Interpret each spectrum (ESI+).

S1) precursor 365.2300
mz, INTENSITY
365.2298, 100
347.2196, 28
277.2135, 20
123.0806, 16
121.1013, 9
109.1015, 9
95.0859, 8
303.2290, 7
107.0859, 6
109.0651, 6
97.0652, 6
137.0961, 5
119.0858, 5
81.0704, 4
Tentative composition C19H34NaO5+. RT 575 s.
Assigned peaks: 365.2298 C19H34NaO5+ precursor; 347.2196 C19H32NaO4+ (loss of H2O); 303.2290 C18H32NaO2+ (loss of CH2O3); 277.2135 C16H30NaO2+ (loss of C3H4O3); 119.0858 C9H11+; 109.1015 C8H13+; 109.0651 C7H9O+; 107.0859 C8H11+; 97.0652 C6H9O+; 95.0859 C7H11+; 81.0704 C6H9+
Structure candidates for C19H34O5 [M+Na]+, most likely first: CCC1OC(=O)CC(O)C(C)C(O)C(C)CCC(=O)C(C)CC1C (0.18); CC1CCCC(O)CCCOC(=O)CC(O)C(C)(C)C(=O)C(C)C1 (0.08); CC1CCCOC(=O)CC(O)C(C)C(=O)C(C)C(O)C(C)CCC1 (0.03); none of these (0.71)

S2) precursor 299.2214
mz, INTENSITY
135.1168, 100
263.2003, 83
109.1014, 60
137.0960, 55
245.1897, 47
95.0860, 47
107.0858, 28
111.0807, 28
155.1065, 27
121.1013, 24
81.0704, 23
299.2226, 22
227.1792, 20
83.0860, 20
The ion is C17H31O4+. RT 575 s.
Assigned peaks: 299.2226 C17H31O4+ precursor; 263.2003 C17H27O2+ (loss of 2 H2O); 245.1897 C17H25O+ (loss of 3 H2O); 227.1792 C17H23+ (loss of H8O4); 155.1065 C9H15O2+ (loss of C8H16O2); 135.1168 C10H15+ (loss of C7H16O4); 111.0807 C7H11O+ (loss of C10H20O3); 109.1014 C8H13+ (loss of C9H18O4); 107.0858 C8H11+ (loss of C9H20O4); 95.0860 C7H11+; 83.0860 C6H11+; 81.0704 C6H9+

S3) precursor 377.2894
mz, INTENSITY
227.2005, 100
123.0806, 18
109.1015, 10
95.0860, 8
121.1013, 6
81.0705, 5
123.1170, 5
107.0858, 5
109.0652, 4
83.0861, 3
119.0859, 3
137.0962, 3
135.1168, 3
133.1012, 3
[M+H]+ of C20H40O6; a weak lead is 2-[2-[2-(2-hydroxyethoxy)ethoxy]ethoxy]ethyl dodecanoate, CCCCCCCCCCCC(=O)OCCOCCOCCOCCO or something close to it. Likely class: Fatty Acyls. RT 636 s.
Assigned peaks: 227.2005 C14H27O2+ (loss of C6H14O4); 123.1170 C9H15+; 109.1015 C8H13+; 107.0858 C8H11+; 95.0860 C7H11+; 81.0705 C6H9+
Structure candidates for C20H40O6 [M+H]+, most likely first: 2-[2-[2-(2-hydroxyethoxy)ethoxy]ethoxy]ethyl dodecanoate, CCCCCCCCCCCC(=O)OCCOCCOCCOCCO (0.51); none of these (0.49)

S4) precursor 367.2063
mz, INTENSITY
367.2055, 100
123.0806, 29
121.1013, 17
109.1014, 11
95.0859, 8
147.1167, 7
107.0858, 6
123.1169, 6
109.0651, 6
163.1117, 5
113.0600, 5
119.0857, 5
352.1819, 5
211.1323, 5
Small ions: 163.1117 C11H15O+, 147.1167 C11H15+, 123.1169 C9H15+, 119.0857 C9H11+, 113.0600 C6H9O2+, 109.1014 C8H13+, 109.0651 C7H9O+, 107.0858 C8H11+, 95.0859 C7H11+. RT 596 s.

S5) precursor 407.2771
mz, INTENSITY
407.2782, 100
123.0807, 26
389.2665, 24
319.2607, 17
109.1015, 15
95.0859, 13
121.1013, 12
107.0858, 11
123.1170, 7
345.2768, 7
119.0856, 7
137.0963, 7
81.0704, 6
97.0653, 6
Ion C22H40NaO5+, likely [M+Na]+ of C22H40O5; structure open. This ion alone may not settle the call. RT 613 s.
Assigned peaks: 407.2782 C22H40NaO5+ precursor; 389.2665 C22H38NaO4+ (loss of H2O); 345.2768 C21H38NaO2+ (loss of CH2O3); 319.2607 C19H36NaO2+ (loss of C3H4O3); 123.1170 C9H15+; 119.0856 C9H11+; 109.1015 C8H13+; 107.0858 C8H11+; 97.0653 C6H9O+; 95.0859 C7H11+; 81.0704 C6H9+

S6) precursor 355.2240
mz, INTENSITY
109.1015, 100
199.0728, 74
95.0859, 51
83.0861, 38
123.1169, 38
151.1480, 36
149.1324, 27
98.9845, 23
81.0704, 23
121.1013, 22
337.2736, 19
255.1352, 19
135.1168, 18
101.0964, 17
Ion C16H36O6P+, likely [M+H]+ of C16H35O6P; structure open. RT 618 s.
Assigned peaks: 255.1352 C10H24O5P+ (loss of C6H12O); 199.0728 C6H16O5P+ (loss of C10H20O); 151.1480 C11H19+; 149.1324 C11H17+; 135.1168 C10H15+; 123.1169 C9H15+; 109.1015 C8H13+; 101.0964 C6H13O+; 98.9845 H4O4P+; 95.0859 C7H11+; 83.0861 C6H11+; 81.0704 C6H9+
Structure candidates for C16H35O6P [M+H]+, most likely first: CCCCOCCOP(=O)(OCCCC)OCCOCCCC (in silico) (0.21); none of these (0.79)

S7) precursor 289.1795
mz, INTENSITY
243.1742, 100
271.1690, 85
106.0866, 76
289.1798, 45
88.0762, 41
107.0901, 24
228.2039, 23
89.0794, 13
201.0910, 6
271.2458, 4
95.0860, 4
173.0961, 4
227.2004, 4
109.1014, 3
Tentative composition C18H25O3+. May be an in-source fragment. RT 588 s.
Assigned peaks: 289.1798 C18H25O3+ precursor; 271.1690 C18H23O2+ (loss of H2O); 243.1742 C17H23O+ (loss of CH2O2); 201.0910 C13H13O2+ (loss of C5H12O); 95.0860 C7H11+ (loss of C11H14O3)

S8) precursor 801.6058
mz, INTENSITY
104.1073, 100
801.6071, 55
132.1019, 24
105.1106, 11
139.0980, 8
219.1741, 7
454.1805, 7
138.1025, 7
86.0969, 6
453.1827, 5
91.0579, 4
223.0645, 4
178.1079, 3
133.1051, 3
Tentative composition C48H82NO8+. RT 719 s.

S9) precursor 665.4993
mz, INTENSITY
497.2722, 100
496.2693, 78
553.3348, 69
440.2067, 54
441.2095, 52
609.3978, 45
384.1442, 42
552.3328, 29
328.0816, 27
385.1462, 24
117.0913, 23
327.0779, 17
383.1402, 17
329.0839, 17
Small ions: 117.0913 C6H13O2+. RT 709 s.

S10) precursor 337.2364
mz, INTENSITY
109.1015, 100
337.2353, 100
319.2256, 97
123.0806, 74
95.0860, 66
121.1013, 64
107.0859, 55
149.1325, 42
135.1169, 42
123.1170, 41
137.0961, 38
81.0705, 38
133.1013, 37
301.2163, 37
Mass differences fit H2O to 319.2256, 2 H2O to 301.2163. Small ions: 149.1325 C11H17+, 135.1169 C10H15+, 133.1013 C10H13+, 123.1170 C9H15+, 109.1015 C8H13+, 107.0859 C8H11+, 95.0860 C7H11+, 81.0705 C6H9+. RT 587 s.

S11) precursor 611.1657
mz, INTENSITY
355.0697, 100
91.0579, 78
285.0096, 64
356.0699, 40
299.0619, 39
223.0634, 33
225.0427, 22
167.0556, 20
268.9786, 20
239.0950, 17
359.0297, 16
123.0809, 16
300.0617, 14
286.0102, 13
Likely siloxane background ion. RT 688 s.

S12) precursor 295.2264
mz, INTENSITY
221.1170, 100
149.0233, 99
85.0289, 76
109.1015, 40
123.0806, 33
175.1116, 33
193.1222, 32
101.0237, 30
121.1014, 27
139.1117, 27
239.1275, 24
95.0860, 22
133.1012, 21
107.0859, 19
The ion is C18H31O3+. RT 573 s.
Assigned peaks: 193.1222 C12H17O2+ (loss of C6H14O); 139.1117 C9H15O+ (loss of C9H16O2); 133.1012 C10H13+ (loss of C8H18O3); 109.1015 C8H13+ (loss of C10H18O3); 107.0859 C8H11+ (loss of C10H20O3); 101.0237 C4H5O3+ (loss of C14H26); 95.0860 C7H11+; 85.0289 C4H5O2+

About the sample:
Source given for the study: environmental samples
Mass spectrometer: Q Exactive
Preparation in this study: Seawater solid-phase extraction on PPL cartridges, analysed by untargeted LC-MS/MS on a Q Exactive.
This injection: material: coastal sea water DOM; extract: PPL solid-phase extraction
Title: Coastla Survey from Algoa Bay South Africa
